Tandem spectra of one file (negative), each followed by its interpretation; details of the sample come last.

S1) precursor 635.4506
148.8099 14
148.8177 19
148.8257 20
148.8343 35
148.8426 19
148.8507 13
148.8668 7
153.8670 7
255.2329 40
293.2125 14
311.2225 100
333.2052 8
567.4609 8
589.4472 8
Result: Best ion formula, uncertain: C35H64NaO8-. Another ion of the same compound would help confirm this. tR 8.6 min. Energy setting: 30.
Peak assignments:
  589.4472 C34H62NaO6- loss of CH2O2
  311.2225 C18H31O4-
  293.2125 C18H29O3-
  255.2329 C16H31O2-

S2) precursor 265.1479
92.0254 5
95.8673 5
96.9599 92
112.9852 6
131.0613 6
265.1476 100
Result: C12H25O4S-; most likely C12H26O4S as [M-H]-. No structure assigned. Class: Organic sulfuric acids and derivatives. tR 7.2 min. Energy setting: 30.
Peak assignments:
  265.1476 precursor
  96.9599 HO4S- loss of C12H24
Structure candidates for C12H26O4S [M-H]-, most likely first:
  Dodecyl sulfate, CCCCCCCCCCCCOS(=O)(=O)O (0.30)
  dodecan-5-yl hydrogen sulfate, CCCCCCCC(CCCC)OS(=O)(=O)O (0.05)
  dodecan-4-yl hydrogen sulfate, CCCCCCCCC(CCC)OS(=O)(=O)O (0.04)
  dodecan-6-yl hydrogen sulfate, CCCCCCC(CCCCC)OS(=O)(=O)O (0.03)
  none of these (0.58)

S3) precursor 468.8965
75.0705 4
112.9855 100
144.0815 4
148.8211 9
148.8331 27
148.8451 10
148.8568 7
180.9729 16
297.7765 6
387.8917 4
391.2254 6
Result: Likely inorganic or metal-containing ion. tR 8.6 min. Energy setting: 30.

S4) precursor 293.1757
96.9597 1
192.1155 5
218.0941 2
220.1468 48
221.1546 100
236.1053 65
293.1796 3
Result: Formula candidates: C17H25O4- (96% of fragment height). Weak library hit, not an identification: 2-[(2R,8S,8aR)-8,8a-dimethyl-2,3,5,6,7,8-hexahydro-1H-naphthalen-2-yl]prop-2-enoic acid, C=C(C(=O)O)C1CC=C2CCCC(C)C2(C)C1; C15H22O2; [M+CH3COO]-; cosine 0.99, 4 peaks. tR 8.6 min. Energy setting: 30.

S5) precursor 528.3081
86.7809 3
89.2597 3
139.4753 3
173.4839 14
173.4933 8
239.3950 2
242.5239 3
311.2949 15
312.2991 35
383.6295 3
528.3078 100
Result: Best ion formula, uncertain: C28H47O7S-. The selected precursor is its M+1 isotope peak. tR 8.5 min. Energy setting: 30.

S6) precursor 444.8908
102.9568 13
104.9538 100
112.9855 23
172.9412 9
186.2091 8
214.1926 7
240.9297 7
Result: Likely inorganic or metal-containing ion. tR 8.4 min. Energy setting: 30.

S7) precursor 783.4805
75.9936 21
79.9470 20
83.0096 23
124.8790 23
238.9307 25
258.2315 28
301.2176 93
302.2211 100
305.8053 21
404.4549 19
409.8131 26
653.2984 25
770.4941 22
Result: Best ion formula, uncertain: C45H69NO8P-. The selected precursor is its M+1 isotope peak. tR 8.9 min. Energy setting: 30.

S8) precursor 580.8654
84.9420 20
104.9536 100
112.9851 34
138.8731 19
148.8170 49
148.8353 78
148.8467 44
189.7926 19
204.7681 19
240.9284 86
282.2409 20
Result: Likely inorganic or metal-containing ion. tR 8.5 min. Energy setting: 30.

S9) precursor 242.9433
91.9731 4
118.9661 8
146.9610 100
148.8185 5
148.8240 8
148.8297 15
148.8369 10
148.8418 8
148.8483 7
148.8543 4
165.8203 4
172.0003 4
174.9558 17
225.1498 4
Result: Likely inorganic or metal-containing ion. tR 7.4 min. Energy setting: 30.

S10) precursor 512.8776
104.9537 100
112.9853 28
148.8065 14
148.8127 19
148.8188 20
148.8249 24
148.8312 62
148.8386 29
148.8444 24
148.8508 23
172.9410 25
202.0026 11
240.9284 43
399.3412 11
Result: Likely inorganic or metal-containing ion. tR 7.6 min. Energy setting: 30.

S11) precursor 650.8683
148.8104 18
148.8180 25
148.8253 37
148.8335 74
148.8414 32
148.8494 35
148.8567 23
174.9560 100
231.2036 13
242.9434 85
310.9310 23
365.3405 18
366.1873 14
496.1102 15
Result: Likely inorganic or metal-containing ion. tR 8.4 min. Energy setting: 30.

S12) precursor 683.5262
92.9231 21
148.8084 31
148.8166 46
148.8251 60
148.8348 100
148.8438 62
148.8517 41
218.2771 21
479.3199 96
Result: Likely inorganic or metal-containing ion. tR 7.8 min. Energy setting: 30.

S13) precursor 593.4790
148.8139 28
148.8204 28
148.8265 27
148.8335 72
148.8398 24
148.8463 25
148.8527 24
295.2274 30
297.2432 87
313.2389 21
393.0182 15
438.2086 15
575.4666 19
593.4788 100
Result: Best ion formula, uncertain: C36H65O6-. A better scan would help confirm this. Some main peaks are unassigned, so the spectrum may be mixed. tR 7.4 min. Energy setting: 30.

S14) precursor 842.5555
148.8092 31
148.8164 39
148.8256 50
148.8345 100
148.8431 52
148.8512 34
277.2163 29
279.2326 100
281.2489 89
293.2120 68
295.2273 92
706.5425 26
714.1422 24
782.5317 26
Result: Composition C45H81NO11P-; not identified further. A better scan would help confirm this. Some main peaks are unassigned, so the spectrum may be mixed. tR 8.9 min. Energy setting: 30.

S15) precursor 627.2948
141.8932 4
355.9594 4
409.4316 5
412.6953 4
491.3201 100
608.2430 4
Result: Formula candidates: C31H48O11P- (50% of fragment height). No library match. tR 7.4 min. Energy setting: 30.

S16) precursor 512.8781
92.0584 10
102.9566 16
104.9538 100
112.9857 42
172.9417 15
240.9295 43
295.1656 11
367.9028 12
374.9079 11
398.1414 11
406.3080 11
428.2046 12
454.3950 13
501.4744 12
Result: Likely inorganic or metal-containing ion. tR 8.5 min. Energy setting: 30.

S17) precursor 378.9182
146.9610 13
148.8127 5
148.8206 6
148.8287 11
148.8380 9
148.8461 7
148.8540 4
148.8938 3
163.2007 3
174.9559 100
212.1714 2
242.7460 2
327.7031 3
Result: Likely inorganic or metal-containing ion. tR 9.2 min. Energy setting: 30.

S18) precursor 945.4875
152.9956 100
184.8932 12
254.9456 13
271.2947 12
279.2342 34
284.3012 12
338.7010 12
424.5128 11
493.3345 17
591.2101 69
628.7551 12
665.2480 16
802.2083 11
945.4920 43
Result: Likely DLCL 36:4, CCCCCC=CC=CCCCCCCCCC(=O)OCC(O)COP(=O)(O)OCC(O)COP(=O)(O)OCC(O)COC(=O)CCCCCCCCC=CC=CCCCCC or a close isomer (C45H82O15P2, [M+Na-2H]-). Class: Glycerophospholipids. Another ion of the same compound would help confirm this. tR 8.1 min. Energy setting: 30.
Peak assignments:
  945.4920 precursor
  279.2342 C18H31O2-

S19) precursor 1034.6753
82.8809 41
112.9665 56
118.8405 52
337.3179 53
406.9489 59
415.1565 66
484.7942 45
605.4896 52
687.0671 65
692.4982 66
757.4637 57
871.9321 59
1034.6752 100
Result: Best ion formula, uncertain: C53H92N7O13-. tR 7.6 min. Energy setting: 30.

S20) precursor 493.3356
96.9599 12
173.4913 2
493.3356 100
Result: Tentatively beta-Sitosteryl sulfate, CCC(CCC(C)C1CCC2C3CC=C4CC(OS(=O)(=O)O)CCC4(C)C3CCC12C)C(C)C or a related isomer (C29H50O4S, [M-H]-). A better scan would help confirm this. tR 9.0 min. Energy setting: 30.
Peak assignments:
  493.3356 precursor
  96.9599 HO4S-
Structure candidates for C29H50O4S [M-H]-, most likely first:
  beta-Sitosteryl sulfate, CCC(CCC(C)C1CCC2C3CC=C4CC(OS(=O)(=O)O)CCC4(C)C3CCC12C)C(C)C (0.23)
  CCC(CCC(C)C1CCC2C3=CCC4CC(OS(=O)(=O)O)CCC4(C)C3CCC21C)C(C)C (0.13)
  CC(C)CCCC(C)C1CCC2(C)C3CC=C4CC(OS(=O)(=O)O)CCC4(C)C3(C)CCC12C (0.08)
  CCC(CCC(C)C1CCC2C3C=CC4CC(OS(=O)(=O)O)CCC4(C)C3CCC12C)C(C)C (0.05)
  none of these (0.51)

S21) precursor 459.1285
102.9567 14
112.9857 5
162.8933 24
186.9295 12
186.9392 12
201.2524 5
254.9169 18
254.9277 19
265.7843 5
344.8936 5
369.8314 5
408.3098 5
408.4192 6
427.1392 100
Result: Best ion formula, uncertain: C23H23O10-. tR 7.2 min. Energy setting: 30.

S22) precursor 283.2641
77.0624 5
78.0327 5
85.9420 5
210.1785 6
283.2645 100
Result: Best ion formula, uncertain: C18H35O2-. tR 9.1 min. Energy setting: 30.

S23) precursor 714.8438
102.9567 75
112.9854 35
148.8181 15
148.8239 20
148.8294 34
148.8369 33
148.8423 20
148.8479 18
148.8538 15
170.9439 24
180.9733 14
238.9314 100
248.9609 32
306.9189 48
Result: Probably not a sample metabolite as such: salt cluster ion, C10H10O20ClNa10-. tR 9.2 min. Energy setting: 30.

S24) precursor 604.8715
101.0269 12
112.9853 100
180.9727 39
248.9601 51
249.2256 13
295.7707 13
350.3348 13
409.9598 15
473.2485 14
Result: Likely inorganic or metal-containing ion. The spectrum may be mixed. tR 7.6 min. Energy setting: 30.

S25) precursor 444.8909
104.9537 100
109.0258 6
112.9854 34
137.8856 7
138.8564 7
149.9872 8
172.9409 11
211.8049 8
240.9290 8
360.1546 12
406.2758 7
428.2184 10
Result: Likely inorganic or metal-containing ion. tR 9.1 min. Energy setting: 30.

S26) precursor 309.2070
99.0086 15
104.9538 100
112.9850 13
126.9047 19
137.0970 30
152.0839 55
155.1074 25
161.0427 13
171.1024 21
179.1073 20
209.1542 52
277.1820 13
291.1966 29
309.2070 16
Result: Composition C18H29O4-; not identified further. A better scan would help confirm this. The spectrum may be mixed. tR 8.5 min. Energy setting: 30.
Peak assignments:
  309.2070 precursor
  291.1966 C18H27O3- loss of H2O
  277.1820 C17H25O3- loss of CH4O
  209.1542 C13H21O2- loss of C5H8O2
  179.1073 C11H15O2- loss of C7H14O2
  171.1024 C9H15O3- loss of C9H14O
  155.1074 C9H15O2- loss of C9H14O2
  152.0839 C9H12O2-•
  137.0970 C9H13O- loss of C9H16O3
  99.0086 C4H3O3-

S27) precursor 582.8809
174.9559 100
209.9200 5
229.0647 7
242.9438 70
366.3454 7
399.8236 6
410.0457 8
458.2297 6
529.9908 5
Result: Likely inorganic or metal-containing ion. A better scan would help confirm this. tR 9.0 min. Energy setting: 30.

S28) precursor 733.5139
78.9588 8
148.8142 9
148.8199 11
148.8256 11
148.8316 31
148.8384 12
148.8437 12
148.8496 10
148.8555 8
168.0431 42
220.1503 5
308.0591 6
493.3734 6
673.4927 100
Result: Best ion formula, uncertain: C38H74N2O9P-. tR 9.1 min. Energy setting: 30.
Peak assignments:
  673.4927 C36H70N2O7P- loss of C2H4O2
  168.0431 C4H11NO4P-
  78.9588 O3P-

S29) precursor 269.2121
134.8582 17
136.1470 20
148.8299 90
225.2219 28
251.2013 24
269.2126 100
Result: Neutral losses: H2O to 251.2013, CO2 to 225.2219. Formula: undetermined. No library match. tR 7.6 min. Energy setting: 30.

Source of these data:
Species: Helicoverpa armigera
Mass spectrometer: Thermo Fusion Tribrid Orbitrap
Method: negative mode
Medium: artificial diet
Time: late response (48 h)
Material: whole larvae
Treatment: artificial diet (control)
This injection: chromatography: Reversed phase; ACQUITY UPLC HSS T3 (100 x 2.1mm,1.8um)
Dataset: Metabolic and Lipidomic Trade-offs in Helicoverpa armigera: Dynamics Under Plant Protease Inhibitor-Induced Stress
